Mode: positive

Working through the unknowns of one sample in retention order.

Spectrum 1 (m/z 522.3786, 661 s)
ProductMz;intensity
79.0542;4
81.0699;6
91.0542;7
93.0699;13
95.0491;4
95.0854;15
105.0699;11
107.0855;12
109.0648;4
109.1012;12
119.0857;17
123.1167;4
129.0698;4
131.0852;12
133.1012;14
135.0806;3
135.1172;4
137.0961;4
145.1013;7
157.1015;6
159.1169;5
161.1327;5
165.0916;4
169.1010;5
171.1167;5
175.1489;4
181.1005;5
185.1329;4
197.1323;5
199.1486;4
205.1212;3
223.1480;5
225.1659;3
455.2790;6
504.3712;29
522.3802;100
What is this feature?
Small ions: 171.1167 C13H15+, 169.1010 C13H13+, 161.1327 C12H17+, 159.1169 C12H15+, 157.1015 C12H13+, 137.0961 C9H13O+, 135.1172 C10H15+, 135.0806 C9H11O+, 131.0852 C10H11+, 129.0698 C10H9+, 123.1167 C9H15+, 119.0857 C9H11+, 109.1012 C8H13+, 109.0648 C7H9O+, 107.0855 C8H11+, 105.0699 C8H9+, 95.0854 C7H11+, 95.0491 C6H7O+, 93.0699 C7H9+, 91.0542 C7H7+, 81.0699 C6H9+, 79.0542 C6H7+. Formula: undetermined. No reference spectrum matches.

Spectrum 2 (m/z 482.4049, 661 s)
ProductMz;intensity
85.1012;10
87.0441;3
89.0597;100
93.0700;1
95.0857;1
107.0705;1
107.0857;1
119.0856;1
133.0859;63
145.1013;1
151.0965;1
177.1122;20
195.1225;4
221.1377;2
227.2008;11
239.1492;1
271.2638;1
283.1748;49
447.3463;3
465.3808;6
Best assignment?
Small ions: 89.0597 C4H9O2+, 85.1012 C6H13+. Formula: undetermined. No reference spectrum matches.

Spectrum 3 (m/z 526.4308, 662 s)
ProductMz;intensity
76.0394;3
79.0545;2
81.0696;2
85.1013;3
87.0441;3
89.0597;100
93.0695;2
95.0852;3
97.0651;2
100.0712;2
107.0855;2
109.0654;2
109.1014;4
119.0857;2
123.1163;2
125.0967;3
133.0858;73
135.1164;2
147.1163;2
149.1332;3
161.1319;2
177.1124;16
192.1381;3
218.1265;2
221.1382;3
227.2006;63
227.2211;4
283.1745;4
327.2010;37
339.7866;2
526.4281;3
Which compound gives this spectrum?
Small ions: 89.0597 C4H9O2+. Formula: undetermined. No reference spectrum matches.

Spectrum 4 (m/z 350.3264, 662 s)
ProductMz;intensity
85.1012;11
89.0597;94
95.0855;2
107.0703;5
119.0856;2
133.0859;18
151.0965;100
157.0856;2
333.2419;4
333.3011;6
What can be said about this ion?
Small ions: 151.0965 C6H15O4+, 107.0703 C4H11O3+, 89.0597 C4H9O2+, 85.1012 C6H13+. Formula: undetermined. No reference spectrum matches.

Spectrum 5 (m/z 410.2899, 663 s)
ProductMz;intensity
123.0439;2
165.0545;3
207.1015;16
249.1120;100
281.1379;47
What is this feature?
Formula: undetermined. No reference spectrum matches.

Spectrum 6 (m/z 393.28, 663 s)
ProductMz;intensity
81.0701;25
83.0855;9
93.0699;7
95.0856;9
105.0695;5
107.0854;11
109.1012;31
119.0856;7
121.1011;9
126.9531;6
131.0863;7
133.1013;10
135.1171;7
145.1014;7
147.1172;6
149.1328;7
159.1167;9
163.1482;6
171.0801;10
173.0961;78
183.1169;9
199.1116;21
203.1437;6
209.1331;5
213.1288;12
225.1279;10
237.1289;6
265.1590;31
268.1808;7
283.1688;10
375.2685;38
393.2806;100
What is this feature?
Small ions: 163.1482 C12H19+, 159.1167 C12H15+, 149.1328 C11H17+, 147.1172 C11H15+, 135.1171 C10H15+, 121.1011 C9H13+, 119.0856 C9H11+, 109.1012 C8H13+, 107.0854 C8H11+, 105.0695 C8H9+, 95.0856 C7H11+, 93.0699 C7H9+, 83.0855 C6H11+, 81.0701 C6H9+. Formula: undetermined. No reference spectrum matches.

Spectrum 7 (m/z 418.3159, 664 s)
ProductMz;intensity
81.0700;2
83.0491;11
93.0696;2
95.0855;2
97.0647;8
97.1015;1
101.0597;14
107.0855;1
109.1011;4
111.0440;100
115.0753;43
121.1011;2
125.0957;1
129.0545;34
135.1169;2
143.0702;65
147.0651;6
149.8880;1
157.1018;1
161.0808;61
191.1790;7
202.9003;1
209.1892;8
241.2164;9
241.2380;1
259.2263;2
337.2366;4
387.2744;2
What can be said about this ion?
Small ions: 161.0808 C7H13O4+, 147.0651 C6H11O4+, 143.0702 C7H11O3+, 129.0545 C6H9O3+, 115.0753 C6H11O2+, 111.0440 C6H7O2+, 101.0597 C5H9O2+, 97.0647 C6H9O+, 83.0491 C5H7O+. Formula: undetermined. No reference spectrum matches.

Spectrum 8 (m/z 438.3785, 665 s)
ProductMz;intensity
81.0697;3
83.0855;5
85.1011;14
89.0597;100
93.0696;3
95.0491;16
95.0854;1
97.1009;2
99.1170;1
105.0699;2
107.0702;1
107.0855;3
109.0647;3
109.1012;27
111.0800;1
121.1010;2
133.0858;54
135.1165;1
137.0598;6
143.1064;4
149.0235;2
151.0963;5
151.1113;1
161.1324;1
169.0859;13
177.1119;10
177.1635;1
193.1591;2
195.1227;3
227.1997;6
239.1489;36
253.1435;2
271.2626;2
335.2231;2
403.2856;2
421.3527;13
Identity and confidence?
Small ions: 137.0598 C8H9O2+, 109.1012 C8H13+, 95.0491 C6H7O+, 89.0597 C4H9O2+, 85.1011 C6H13+. Formula: undetermined. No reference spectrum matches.

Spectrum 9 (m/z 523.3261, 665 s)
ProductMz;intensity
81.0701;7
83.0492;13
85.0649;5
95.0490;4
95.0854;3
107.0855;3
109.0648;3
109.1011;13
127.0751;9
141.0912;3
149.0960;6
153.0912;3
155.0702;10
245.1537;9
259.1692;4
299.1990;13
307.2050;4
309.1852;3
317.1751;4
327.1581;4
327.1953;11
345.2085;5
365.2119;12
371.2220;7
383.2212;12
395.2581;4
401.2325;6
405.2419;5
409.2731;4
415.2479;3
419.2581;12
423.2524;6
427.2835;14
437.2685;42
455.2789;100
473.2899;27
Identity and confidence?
Small ions: 155.0702 C8H11O3+, 149.0960 C10H13O+, 127.0751 C7H11O2+, 109.1011 C8H13+, 83.0492 C5H7O+, 81.0701 C6H9+. Formula: undetermined. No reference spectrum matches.

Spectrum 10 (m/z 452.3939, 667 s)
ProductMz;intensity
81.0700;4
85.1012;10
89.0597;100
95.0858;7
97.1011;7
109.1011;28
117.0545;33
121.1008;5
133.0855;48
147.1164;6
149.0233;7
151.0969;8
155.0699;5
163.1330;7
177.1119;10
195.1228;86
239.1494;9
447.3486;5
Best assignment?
Small ions: 163.1330 C8H19O3+, 147.1164 C11H15+, 117.0545 C5H9O3+, 109.1011 C8H13+, 97.1011 C7H13+, 95.0858 C7H11+, 89.0597 C4H9O2+, 85.1012 C6H13+. Formula: undetermined. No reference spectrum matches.

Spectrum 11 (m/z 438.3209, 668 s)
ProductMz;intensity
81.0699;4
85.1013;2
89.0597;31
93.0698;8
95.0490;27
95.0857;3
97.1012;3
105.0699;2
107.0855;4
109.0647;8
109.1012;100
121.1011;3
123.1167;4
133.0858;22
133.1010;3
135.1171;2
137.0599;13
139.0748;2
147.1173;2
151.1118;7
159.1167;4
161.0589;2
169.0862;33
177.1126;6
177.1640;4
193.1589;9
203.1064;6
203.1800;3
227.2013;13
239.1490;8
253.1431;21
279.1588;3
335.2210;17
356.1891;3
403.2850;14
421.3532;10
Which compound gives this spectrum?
Small ions: 169.0862 C9H13O3+, 151.1118 C10H15O+, 137.0599 C8H9O2+, 109.1012 C8H13+, 109.0647 C7H9O+, 95.0490 C6H7O+, 93.0698 C7H9+, 89.0597 C4H9O2+. Formula: undetermined. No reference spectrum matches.

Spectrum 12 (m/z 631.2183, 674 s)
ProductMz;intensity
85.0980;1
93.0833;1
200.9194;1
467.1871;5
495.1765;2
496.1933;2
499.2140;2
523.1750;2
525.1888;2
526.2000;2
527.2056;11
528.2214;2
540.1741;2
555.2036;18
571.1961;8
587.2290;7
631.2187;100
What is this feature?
Formula: undetermined. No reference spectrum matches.

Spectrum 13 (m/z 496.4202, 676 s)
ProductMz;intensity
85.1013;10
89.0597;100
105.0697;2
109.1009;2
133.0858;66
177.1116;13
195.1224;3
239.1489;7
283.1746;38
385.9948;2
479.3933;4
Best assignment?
Small ions: 89.0597 C4H9O2+, 85.1013 C6H13+. Formula: undetermined. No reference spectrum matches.

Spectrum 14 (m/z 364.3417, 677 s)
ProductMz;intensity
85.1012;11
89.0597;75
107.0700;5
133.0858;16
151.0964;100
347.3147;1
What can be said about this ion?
Small ions: 151.0964 C6H15O4+, 89.0597 C4H9O2+, 85.1012 C6H13+. Formula: undetermined. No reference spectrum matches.

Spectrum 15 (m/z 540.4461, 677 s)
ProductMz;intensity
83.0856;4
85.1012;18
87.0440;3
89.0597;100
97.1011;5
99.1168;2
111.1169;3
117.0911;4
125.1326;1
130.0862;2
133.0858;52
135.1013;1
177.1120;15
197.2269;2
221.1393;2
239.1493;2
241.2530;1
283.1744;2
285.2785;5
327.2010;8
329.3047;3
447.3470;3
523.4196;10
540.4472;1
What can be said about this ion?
Small ions: 89.0597 C4H9O2+, 85.1012 C6H13+. Formula: undetermined. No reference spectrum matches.

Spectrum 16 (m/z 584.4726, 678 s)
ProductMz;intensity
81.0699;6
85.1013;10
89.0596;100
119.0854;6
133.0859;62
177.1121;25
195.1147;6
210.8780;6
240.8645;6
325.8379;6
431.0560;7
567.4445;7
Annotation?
Small ions: 119.0854 C9H11+, 89.0596 C4H9O2+, 85.1013 C6H13+, 81.0699 C6H9+. Formula: undetermined. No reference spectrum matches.
